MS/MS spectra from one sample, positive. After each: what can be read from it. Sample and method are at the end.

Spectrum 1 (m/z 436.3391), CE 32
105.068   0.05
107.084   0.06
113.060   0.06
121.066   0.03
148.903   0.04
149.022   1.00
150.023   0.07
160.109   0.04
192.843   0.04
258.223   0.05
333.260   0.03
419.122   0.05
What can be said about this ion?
Tentative composition C26H46NO4+. Class: Benzene and substituted derivatives. Confidence 0.61. Eluted at 13.3 min.
Fragment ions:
- 107.084 C8H11+
- 149.022 C8H5O3+

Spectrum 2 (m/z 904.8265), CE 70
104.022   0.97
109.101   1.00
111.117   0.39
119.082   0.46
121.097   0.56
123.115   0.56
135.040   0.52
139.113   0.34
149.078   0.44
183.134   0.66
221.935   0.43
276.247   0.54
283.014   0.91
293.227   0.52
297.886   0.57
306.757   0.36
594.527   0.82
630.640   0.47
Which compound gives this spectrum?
By mass alone: 123.115 C9H15+, 109.101 C8H13+. Eluted at 13.3 min.

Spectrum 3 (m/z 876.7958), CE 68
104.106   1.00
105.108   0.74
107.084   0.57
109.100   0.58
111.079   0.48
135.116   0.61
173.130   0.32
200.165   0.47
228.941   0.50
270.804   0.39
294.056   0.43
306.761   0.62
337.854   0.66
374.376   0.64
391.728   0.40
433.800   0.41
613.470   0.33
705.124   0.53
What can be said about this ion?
Tentative composition C55H106NO6+. Some main peaks are unassigned, so the spectrum may be mixed. Eluted at 13.3 min.

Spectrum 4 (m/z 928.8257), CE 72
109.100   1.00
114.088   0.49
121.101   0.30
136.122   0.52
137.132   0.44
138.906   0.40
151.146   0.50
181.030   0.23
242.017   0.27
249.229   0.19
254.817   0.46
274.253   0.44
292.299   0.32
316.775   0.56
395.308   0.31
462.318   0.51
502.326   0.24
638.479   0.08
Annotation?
Tentative composition C59H110NO6+. Eluted at 13.3 min.

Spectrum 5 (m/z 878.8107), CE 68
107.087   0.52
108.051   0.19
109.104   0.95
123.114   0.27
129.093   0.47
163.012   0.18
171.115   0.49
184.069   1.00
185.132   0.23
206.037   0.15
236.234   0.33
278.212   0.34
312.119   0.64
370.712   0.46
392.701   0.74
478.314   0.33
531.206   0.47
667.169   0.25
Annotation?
Tentative composition C55H108NO6+. Some main peaks are unassigned, so the spectrum may be mixed. Eluted at 13.4 min.

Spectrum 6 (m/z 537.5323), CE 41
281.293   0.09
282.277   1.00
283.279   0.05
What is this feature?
Tentatively N-[2-(hexadecanoylamino)ethyl]hexadecanamide, CCCCCCCCCCCCCCCC(=O)NCCNC(=O)CCCCCCCCCCCCCCC or a related isomer (C34H68N2O2, [M+H]+). Class: Fatty Acyls. Confidence 0.67. Eluted at 13.4 min.
Chance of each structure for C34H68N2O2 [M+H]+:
- N-[2-(hexadecanoylamino)ethyl]hexadecanamide, CCCCCCCCCCCCCCCC(=O)NCCNC(=O)CCCCCCCCCCCCCCC (0.67)
- something else (0.33)
Fragment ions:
- 281.293 C18H37N2+
- 282.277 C18H36NO+

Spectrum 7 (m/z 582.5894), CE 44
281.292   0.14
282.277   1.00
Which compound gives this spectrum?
Tentative composition C36H76N3O2+. Confidence 0.51. Eluted at 13.4 min.
Chance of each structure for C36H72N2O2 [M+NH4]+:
- N-[2-(hexadecanoylamino)ethyl]octadecanamide, CCCCCCCCCCCCCCCCCC(=O)NCCNC(=O)CCCCCCCCCCCCCCC (0.43)
- something else (0.57)
Fragment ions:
- 281.292 C18H37N2+
- 282.277 C18H36NO+

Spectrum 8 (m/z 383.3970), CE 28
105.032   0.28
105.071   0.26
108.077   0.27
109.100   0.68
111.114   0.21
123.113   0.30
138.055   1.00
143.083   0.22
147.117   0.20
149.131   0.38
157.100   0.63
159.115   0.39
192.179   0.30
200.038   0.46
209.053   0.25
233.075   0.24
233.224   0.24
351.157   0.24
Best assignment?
By mass alone: 157.100 C12H13+, 149.131 C11H17+, 109.100 C8H13+. Eluted at 13.4 min.

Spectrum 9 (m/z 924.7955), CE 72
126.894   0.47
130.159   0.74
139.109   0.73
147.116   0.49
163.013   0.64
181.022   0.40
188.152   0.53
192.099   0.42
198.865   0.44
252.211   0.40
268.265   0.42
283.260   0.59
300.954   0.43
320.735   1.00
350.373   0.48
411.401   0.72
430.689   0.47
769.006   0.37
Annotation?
Tentative composition C59H106NO6+. A better scan would help confirm this. Some main peaks are unassigned, so the spectrum may be mixed. Eluted at 13.4 min.

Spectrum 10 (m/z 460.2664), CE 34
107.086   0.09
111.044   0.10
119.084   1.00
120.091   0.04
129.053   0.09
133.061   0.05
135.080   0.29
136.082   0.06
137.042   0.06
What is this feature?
The ion is C26H38NO6+. A better scan would help confirm this. Confidence 0.94. Eluted at 13.4 min.
Fragment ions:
- 111.044 C6H7O2+
- 119.084 C9H11+
- 129.053 C6H9O3+
- 135.080 C9H11O+
- 137.042 C4H9O5+

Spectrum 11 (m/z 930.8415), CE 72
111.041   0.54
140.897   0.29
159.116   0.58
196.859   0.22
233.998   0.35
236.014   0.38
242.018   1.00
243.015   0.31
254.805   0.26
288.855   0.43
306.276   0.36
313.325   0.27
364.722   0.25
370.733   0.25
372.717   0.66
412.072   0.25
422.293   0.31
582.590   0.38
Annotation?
Tentative composition C59H112NO6+. Some main peaks are unassigned, so the spectrum may be mixed. Eluted at 13.4 min.

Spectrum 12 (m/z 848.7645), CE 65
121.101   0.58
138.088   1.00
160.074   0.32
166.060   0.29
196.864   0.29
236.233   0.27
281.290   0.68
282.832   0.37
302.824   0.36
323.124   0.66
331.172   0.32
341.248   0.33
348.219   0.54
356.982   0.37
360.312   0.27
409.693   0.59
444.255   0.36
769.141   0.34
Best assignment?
Tentative composition C53H102NO6+. Some main peaks are unassigned, so the spectrum may be mixed. Eluted at 13.4 min.

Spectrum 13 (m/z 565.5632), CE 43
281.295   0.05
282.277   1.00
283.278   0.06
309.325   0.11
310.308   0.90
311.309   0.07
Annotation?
Likely N-[2-(hexadecanoylamino)ethyl]octadecanamide, CCCCCCCCCCCCCCCCCC(=O)NCCNC(=O)CCCCCCCCCCCCCCC or a close isomer (C36H72N2O2, [M+H]+). Confidence 0.72. Eluted at 13.5 min.
Chance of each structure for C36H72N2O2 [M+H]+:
- N-[2-(hexadecanoylamino)ethyl]octadecanamide, CCCCCCCCCCCCCCCCCC(=O)NCCNC(=O)CCCCCCCCCCCCCCC (0.72)
- something else (0.28)
Fragment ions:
- 282.277 C18H36NO+
- 310.308 C20H40NO+

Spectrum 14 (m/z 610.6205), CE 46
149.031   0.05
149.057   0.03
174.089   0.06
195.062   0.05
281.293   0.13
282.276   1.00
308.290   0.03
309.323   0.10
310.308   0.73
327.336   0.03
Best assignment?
Tentative composition C38H80N3O2+. This ion alone may not settle the call. Confidence 0.90. Eluted at 13.5 min.
Fragment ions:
- 281.293 C18H37N2+
- 282.276 C18H36NO+
- 309.323 C20H41N2+
- 310.308 C20H40NO+

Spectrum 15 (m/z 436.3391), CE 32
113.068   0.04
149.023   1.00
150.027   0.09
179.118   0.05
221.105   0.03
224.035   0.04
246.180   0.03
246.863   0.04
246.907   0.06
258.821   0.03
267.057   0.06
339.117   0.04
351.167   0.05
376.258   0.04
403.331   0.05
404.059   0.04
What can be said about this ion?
Tentative composition C26H46NO4+. A better scan would help confirm this. Confidence 0.79. Eluted at 13.5 min.
Fragment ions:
- 149.023 C8H5O3+

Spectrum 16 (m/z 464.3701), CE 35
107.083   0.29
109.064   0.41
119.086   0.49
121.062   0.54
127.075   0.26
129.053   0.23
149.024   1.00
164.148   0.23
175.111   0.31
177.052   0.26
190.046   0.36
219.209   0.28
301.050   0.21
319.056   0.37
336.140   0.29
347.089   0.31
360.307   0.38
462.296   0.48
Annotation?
Tentative composition C28H50NO4+. A better scan would help confirm this. Some main peaks are unassigned, so the spectrum may be mixed. Eluted at 13.5 min.

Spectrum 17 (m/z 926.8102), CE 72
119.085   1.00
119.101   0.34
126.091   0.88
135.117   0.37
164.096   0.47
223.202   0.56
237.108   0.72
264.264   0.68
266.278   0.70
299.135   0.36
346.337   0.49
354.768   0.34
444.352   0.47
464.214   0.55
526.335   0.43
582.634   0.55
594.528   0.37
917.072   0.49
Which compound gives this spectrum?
The ion is C59H108NO6+. A better scan would help confirm this. Some main peaks are unassigned, so the spectrum may be mixed. Eluted at 13.5 min.

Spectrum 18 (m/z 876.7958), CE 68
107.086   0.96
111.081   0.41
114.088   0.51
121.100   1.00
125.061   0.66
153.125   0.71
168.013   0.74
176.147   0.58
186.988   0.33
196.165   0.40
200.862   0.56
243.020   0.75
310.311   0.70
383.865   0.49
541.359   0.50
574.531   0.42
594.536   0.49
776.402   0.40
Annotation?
Tentative composition C55H106NO6+. A better scan would help confirm this. Some main peaks are unassigned, so the spectrum may be mixed. Eluted at 13.5 min.

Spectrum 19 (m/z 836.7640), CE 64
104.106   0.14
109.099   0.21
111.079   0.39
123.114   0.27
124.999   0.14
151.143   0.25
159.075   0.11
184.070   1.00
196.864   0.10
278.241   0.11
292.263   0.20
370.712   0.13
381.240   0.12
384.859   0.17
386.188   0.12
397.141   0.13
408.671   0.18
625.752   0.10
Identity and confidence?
By mass alone: 159.075 C6H11N2O3+, 111.079 C7H11O+, 104.106 C5H14NO+. Eluted at 13.5 min.

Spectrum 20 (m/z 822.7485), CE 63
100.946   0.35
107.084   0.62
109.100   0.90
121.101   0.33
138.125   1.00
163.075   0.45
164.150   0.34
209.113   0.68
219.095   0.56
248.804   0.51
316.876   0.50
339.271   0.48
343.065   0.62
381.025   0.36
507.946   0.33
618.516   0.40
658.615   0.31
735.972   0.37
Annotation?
Tentative composition C51H100NO6+. A better scan would help confirm this. Some main peaks are unassigned, so the spectrum may be mixed. Eluted at 13.5 min.

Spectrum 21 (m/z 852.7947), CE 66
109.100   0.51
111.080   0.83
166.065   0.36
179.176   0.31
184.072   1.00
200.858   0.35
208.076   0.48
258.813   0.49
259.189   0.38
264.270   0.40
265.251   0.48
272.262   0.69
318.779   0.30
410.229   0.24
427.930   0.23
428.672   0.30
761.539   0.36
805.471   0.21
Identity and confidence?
By mass alone: 111.080 C7H11O+, 109.100 C8H13+. Eluted at 13.6 min.

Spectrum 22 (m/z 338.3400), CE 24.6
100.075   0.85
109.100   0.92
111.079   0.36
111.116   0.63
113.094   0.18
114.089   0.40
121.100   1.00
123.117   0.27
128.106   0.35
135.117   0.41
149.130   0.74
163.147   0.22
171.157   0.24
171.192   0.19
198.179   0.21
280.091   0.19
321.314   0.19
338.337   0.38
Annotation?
A weak lead: FA 22:1 amide, C22H43NO, [M+H]+. Confidence 0.51. Eluted at 13.6 min.
Fragment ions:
- 100.075 C5H10NO+
- 109.100 C8H13+
- 111.079 C7H11O+
- 111.116 C8H15+
- 121.100 C9H13+
- 128.106 C7H14NO+
- 135.117 C10H15+
- 163.147 C12H19+
- 338.337 C22H44NO+ precursor

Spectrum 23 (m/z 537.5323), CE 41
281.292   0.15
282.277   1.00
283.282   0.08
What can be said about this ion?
Tentatively N-[2-(hexadecanoylamino)ethyl]hexadecanamide, CCCCCCCCCCCCCCCC(=O)NCCNC(=O)CCCCCCCCCCCCCCC or a related isomer (C34H68N2O2, [M+H]+). Class: Fatty Acyls. Confidence 0.66. Eluted at 13.6 min.
Chance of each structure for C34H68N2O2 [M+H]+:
- N-[2-(hexadecanoylamino)ethyl]hexadecanamide, CCCCCCCCCCCCCCCC(=O)NCCNC(=O)CCCCCCCCCCCCCCC (0.66)
- something else (0.34)
Fragment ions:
- 281.292 C18H37N2+
- 282.277 C18H36NO+

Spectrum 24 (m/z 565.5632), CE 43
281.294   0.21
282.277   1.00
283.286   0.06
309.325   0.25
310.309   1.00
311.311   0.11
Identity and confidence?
Likely N-[2-(hexadecanoylamino)ethyl]octadecanamide, CCCCCCCCCCCCCCCCCC(=O)NCCNC(=O)CCCCCCCCCCCCCCC or a close isomer (C36H72N2O2, [M+H]+). Class: Fatty Acyls. Confidence 0.73. Eluted at 13.6 min.
Chance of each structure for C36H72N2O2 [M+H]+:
- N-[2-(hexadecanoylamino)ethyl]octadecanamide, CCCCCCCCCCCCCCCCCC(=O)NCCNC(=O)CCCCCCCCCCCCCCC (0.73)
- something else (0.27)
Fragment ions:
- 281.294 C18H37N2+
- 282.277 C18H36NO+
- 310.309 C20H40NO+

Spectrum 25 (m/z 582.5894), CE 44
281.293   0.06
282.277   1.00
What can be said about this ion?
Tentative composition C36H76N3O2+. Confidence 0.51. Eluted at 13.6 min.
Chance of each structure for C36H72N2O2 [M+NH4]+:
- N-[2-(hexadecanoylamino)ethyl]octadecanamide, CCCCCCCCCCCCCCCCCC(=O)NCCNC(=O)CCCCCCCCCCCCCCC (0.43)
- something else (0.57)
Fragment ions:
- 281.293 C18H37N2+
- 282.277 C18H36NO+

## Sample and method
Sample origin: Homo sapiens
MS platform: Agilent 6550 QTOF
This injection: material: follicular fluid; method: RPLC positive mode; fertility status: Control; sample source: Follicular fluid
Title: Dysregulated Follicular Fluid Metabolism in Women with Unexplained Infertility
